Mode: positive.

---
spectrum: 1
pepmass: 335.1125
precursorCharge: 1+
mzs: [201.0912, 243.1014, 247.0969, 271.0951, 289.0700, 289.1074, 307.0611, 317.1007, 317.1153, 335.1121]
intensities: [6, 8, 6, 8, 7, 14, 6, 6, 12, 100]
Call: Tentative composition C17H19O7+. It comes off at 350 s.

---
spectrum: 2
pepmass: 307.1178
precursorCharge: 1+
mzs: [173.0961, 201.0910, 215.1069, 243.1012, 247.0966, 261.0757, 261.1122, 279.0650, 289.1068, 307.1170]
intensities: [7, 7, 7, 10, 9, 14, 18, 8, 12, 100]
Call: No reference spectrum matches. Formula: undetermined. Mass differences fit CH2O2 to 261.1122, C2H4O2 to 247.0966. It comes off at 351 s.

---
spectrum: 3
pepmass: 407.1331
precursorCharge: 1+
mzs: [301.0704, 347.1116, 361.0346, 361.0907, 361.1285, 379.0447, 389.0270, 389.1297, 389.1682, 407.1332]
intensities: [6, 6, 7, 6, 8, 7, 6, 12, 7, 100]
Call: Tentative composition C20H23O9+. It comes off at 351 s.

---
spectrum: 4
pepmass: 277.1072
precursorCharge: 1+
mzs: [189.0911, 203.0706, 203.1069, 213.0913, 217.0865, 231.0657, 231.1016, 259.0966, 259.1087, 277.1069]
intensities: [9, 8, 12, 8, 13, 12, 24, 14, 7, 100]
assignment: ["C12H13O2+ (C3H4O3 lost)", "C12H11O3+ (C3H6O2 lost)", "C13H15O2+ (C2H2O3 lost)", "C14H13O2+ (CH2O2 + H2O lost)", "C13H13O3+ (C2H4O2 lost)", "C13H11O4+ (C2H6O lost)", "C14H15O3+ (CH2O2 lost)", null, null, "precursor"]
Call: Likely formula C15H16O5 ([M+H]+, ion C15H17O5+). Estimated probability 0.86. It comes off at 352 s.

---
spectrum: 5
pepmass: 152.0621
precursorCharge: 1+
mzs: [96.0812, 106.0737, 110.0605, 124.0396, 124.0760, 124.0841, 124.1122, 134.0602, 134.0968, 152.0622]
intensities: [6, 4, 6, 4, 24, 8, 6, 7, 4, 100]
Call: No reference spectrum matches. Formula: undetermined. It comes off at 352 s.

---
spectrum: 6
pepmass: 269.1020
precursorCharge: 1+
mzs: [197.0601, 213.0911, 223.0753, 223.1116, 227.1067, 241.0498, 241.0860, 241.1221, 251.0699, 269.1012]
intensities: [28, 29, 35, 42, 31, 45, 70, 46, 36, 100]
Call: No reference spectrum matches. Formula: undetermined. It comes off at 353 s.

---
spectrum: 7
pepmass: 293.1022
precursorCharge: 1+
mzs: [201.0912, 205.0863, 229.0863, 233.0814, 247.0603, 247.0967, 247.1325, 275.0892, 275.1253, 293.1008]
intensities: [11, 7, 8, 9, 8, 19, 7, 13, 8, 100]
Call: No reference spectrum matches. Formula: undetermined. Mass differences fit CH2O2 to 247.0967, C2H6O to 247.0603, C2H4O2 to 233.0814, CH2O2 + H2O to 229.0863. It comes off at 355 s.

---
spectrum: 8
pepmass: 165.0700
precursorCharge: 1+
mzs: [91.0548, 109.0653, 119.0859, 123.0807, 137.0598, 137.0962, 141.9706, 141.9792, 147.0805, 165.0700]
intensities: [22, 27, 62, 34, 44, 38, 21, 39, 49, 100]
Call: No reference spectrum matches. Formula: undetermined. Low-mass fragments fit 91.0548 C7H7+. It comes off at 355 s.

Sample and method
MS platform: Orbitrap QExactive HF
Preparation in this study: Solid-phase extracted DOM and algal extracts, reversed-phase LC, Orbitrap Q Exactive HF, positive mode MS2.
Run type: standard
Material: Suwannee River NOM reference standard
Title: DOM Interlab-LCMS 2021 - lab15
Repository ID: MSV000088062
